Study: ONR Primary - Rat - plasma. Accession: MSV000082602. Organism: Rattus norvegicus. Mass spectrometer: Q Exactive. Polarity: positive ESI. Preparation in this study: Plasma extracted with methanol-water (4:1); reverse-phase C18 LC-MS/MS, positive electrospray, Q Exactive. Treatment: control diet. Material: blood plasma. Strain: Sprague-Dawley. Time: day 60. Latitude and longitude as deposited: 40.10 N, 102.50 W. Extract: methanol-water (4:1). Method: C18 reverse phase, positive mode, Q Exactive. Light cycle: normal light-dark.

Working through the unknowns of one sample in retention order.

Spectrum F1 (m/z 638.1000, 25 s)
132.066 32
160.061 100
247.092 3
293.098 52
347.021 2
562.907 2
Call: No confident formula. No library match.

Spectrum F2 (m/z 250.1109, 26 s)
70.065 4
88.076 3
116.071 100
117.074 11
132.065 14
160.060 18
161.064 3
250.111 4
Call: Candidate ion formulas, none certain: C10H20NO4S+, score 0.53. If C10H20NO4S+: assigned ions: 160.060 C6H10NO4+, 132.065 C5H10NO3+, 116.071 C5H10NO2+, 70.065 C4H8N+. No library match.

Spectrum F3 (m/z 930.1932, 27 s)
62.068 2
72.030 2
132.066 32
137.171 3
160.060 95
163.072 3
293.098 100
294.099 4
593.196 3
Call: No confident formula. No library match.

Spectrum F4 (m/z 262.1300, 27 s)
60.081 10 C3H10N+
72.081 18 C4H10N+
84.081 10 C5H10N+
85.028 100 C4H5O2+
97.028 4 C5H5O2+
118.086 9 C5H12NO2+
130.050 51 C5H8NO3+
130.086 46 C6H12NO2+
145.049 16 C6H9O4+
160.060 11 C6H10NO4+
198.112 8 C10H16NO3+
216.123 24 C10H18NO4+
244.118 19 C11H18NO5+
262.128 27 precursor
Call: Ion formula probably C11H20NO6+.

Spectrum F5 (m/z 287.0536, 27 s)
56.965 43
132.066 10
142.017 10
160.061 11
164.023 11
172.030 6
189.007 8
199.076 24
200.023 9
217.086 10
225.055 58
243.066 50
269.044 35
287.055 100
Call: Precursor loses H2O to 269.044. No confident formula. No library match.

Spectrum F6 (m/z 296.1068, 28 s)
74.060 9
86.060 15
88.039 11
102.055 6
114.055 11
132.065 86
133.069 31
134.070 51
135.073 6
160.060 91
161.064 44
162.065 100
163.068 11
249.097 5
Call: No confident formula. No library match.

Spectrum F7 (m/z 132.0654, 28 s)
56.050 10 C3H6N+
60.045 3
74.060 25 C3H8NO+
86.060 10 C4H8NO+
86.096 30
87.055 3
90.055 100 C3H8NO2+
102.055 6 C4H8NO2+
114.066 2
132.066 7 precursor
Call: [M+H]+ of C5H9NO3; best candidate, uncertain: N-acetylalanine, CC(=O)NC(C)C(=O)O.
Candidates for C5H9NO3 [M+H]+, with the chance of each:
  N-acetylalanine, CC(=O)NC(C)C(=O)O 51%
  something else 49%

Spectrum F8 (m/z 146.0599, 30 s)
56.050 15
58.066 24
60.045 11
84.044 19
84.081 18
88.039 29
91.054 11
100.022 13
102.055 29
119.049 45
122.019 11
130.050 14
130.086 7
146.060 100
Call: Ion formula probably C9H8NO+. May be an in-source fragment.

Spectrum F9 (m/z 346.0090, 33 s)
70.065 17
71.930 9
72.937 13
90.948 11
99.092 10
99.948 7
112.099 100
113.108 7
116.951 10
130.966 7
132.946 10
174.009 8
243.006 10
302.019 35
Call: Reads as iron adduct ion (FeC10H14N2O8+).

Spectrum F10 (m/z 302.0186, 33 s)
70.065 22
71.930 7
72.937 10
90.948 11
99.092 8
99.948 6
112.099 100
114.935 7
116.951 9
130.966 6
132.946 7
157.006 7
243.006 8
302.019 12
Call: No confident formula. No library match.

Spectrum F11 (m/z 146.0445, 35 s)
56.050 35 C3H6N+
58.066 80 C3H8N+
60.045 21 C2H6NO+
70.065 13
84.044 14 C4H6NO+
88.039 72 C3H6NO2+
97.008 7
99.092 8
100.021 8
102.055 97 C4H8NO2+
116.071 16
119.049 27
122.019 100
124.015 15
Call: Ion formula probably C5H8NO4+.

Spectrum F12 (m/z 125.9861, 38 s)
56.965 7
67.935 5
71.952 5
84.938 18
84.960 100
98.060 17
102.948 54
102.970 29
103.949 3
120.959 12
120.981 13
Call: Reads as inorganic or metal-containing ion.

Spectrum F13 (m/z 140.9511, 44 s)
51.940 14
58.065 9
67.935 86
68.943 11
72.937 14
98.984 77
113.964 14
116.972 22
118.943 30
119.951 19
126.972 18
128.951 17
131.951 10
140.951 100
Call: Reads as inorganic or metal-containing ion.

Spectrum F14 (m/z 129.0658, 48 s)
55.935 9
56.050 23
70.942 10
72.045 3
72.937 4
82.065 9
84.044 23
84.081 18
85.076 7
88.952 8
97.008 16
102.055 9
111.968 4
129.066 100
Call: Ion formula C5H9N2O2+; adduct and structure open.

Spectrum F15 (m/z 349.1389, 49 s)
112.099 16
130.065 17 C9H8N+
136.062 100
144.081 36 C10H10N+
146.060 34 C9H8NO+
156.081 41 C11H10N+
168.081 16 C12H10N+
188.070 60 C11H10NO2+
229.097 67 C13H13N2O2+
233.043 36
258.114 24
305.027 16
332.113 14 C17H18NO6+
349.139 13 precursor
Call: Ion formula probably C17H21N2O6+. This ion alone may not settle the call.

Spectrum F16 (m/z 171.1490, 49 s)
56.050 5 C3H6N+
72.045 60 C3H6NO+
72.937 7
83.086 16 C6H11+
89.071 90 C3H9N2O+
89.940 8
98.097 4 C6H12N+
99.092 6 C5H11N2+
116.972 5
130.966 22
143.081 19
147.969 5
148.977 36
171.149 100 precursor
Call: [M+H]+ of C9H18N2O; best candidate, uncertain: 3-Cyclohexyl-1,1-dimethylurea, CN(C)C(=O)NC1CCCCC1.
Candidates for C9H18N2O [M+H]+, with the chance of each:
  3-Cyclohexyl-1,1-dimethylurea, CN(C)C(=O)NC1CCCCC1 57%
  something else 43%

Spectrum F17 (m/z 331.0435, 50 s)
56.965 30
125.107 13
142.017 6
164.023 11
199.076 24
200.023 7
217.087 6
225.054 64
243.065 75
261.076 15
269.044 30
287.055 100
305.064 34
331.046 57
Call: Precursor loses CO2 to 287.055. No confident formula. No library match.

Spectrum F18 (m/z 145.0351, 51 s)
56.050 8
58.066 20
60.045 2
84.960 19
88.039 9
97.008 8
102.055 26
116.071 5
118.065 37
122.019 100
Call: No confident formula. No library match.

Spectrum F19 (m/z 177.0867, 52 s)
56.050 29 C3H6N+
89.060 7 C4H9O2+
102.055 100 C4H8NO2+ from *CCNCC(=O)O
119.049 2
131.081 8 C5H11N2O2+
132.066 7 C5H10NO3+
154.942 2
159.076 5 C6H11N2O3+
160.061 7 C6H10NO4+
172.953 16
177.087 12 precursor
Call: Likely Ethylenediaminediacetic acid, O=C(O)CNCCNCC(=O)O (C6H12N2O4, [M+H]+).
Candidates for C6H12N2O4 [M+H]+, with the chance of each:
  Ethylenediaminediacetic acid, O=C(O)CNCCNCC(=O)O 71%
  2-[2-aminoethyl(carboxymethyl)amino]acetic acid, NCCN(CC(=O)O)CC(=O)O 11%
  something else 18%

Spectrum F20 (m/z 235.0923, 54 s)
56.050 30 C3H6N+
74.060 2
86.060 3
88.039 4
102.055 100 C4H8NO2+
114.055 3
132.065 30 C5H10NO3+
143.082 3
160.060 37 C6H10NO4+
171.077 2
189.087 22 C7H13N2O4+
217.082 11 C8H13N2O5+
235.092 23 precursor
Call: Tentatively Ethylenediaminetriacetic acid, O=C(O)CNCCN(CC(=O)O)CC(=O)O or a related isomer (C8H14N2O6, [M+H]+).
Candidates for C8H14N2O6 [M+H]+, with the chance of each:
  Ethylenediaminetriacetic acid, O=C(O)CNCCN(CC(=O)O)CC(=O)O 50%
  something else 50%

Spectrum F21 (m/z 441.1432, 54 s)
85.029 6 C4H5O2+
93.058 4
94.065 28 C6H8N+
108.045 50 C6H6NO+
124.039 19 C6H6NO2+
124.087 53 C6H10N3+ from *Nc1nc(C)cc(C)n1
156.012 9 C6H6NO2S+
160.075 5 C10H10NO+
204.044 97
238.106 5 C12H16NO4+
279.092 5
318.065 7
321.100 7 C13H21O7S+
441.144 100 precursor
Call: Likely Cc1cc(C)nc(NS(=O)(=O)c2ccc(NC3OC(CO)C(O)C(O)C3O)cc2)n1 (C18H24N4O7S, [M+H]+).
Candidates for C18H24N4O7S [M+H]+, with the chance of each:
  Cc1cc(C)nc(NS(=O)(=O)c2ccc(NC3OC(CO)C(O)C(O)C3O)cc2)n1 72%
  something else 28%

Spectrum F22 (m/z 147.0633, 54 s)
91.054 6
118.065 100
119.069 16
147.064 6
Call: No confident formula. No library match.

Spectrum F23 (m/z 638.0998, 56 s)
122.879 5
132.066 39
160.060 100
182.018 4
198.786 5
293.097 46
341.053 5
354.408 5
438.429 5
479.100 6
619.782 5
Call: No confident formula. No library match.

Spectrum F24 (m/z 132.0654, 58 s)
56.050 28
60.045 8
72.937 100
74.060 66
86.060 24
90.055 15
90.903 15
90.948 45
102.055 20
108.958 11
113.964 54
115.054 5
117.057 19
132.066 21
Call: Ion formula C5H10NO3+; adduct and structure open. A better scan would help confirm this.

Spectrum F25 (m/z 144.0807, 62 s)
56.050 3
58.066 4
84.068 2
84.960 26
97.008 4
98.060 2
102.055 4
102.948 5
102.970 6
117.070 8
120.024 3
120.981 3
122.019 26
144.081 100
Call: Ion formula probably C10H10N+. The call may need more than this one scan.

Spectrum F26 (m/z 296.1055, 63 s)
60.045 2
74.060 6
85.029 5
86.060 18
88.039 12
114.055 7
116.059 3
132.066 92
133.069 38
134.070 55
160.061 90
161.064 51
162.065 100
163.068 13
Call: No confident formula. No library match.

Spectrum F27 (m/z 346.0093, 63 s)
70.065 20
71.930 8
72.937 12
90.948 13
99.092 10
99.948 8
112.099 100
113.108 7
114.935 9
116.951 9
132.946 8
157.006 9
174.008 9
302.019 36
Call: Reads as iron adduct ion (FeC10H14N2O8+).

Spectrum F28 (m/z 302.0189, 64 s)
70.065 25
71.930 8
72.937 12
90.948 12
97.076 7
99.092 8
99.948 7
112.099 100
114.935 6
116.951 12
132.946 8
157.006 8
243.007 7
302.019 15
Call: No confident formula. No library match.

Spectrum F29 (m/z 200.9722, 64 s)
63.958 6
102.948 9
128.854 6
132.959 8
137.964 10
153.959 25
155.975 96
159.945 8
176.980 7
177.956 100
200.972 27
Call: Reads as inorganic or metal-containing ion.
